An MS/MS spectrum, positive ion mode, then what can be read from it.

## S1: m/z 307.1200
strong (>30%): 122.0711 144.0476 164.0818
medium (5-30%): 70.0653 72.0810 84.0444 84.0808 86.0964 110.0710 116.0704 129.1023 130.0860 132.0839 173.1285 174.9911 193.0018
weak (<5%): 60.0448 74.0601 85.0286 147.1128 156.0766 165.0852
Tentative composition C14H19N4O2S+. Estimated probability 0.71. Eluted at 0.4 min.
Annotated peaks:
- m/z 70.0653 C4H8N+
- m/z 72.0810 C4H10N+
- m/z 84.0444 C4H6NO+
- m/z 84.0808 C5H10N+
- m/z 85.0286 C4H5O2+
- m/z 86.0964 C5H12N+
- m/z 110.0710 C5H8N3+ (loss of C9H11NO2S)
- m/z 116.0704 C5H10NO2+ (loss of C9H9N3S)
- m/z 122.0711 C6H8N3+ (loss of C8H11NO2S)
- m/z 129.1023 C6H13N2O+ (loss of C8H6N2OS)
- m/z 130.0860 C6H12NO2+ (loss of C8H7N3S)
- m/z 132.0839 C6H14NS+ (loss of C8H5N3O2)
- m/z 144.0476 C6H10NOS+ (loss of C8H9N3O)
- m/z 164.0818 C8H10N3O+ (loss of C6H9NOS)

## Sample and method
Source: Homo sapiens
Instrument: Q Exactive
Preparation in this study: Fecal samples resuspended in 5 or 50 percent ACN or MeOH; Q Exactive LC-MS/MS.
This injection: extract: 50% methanol; material: feces
Study: Fecal characterization test dataset
MassIVE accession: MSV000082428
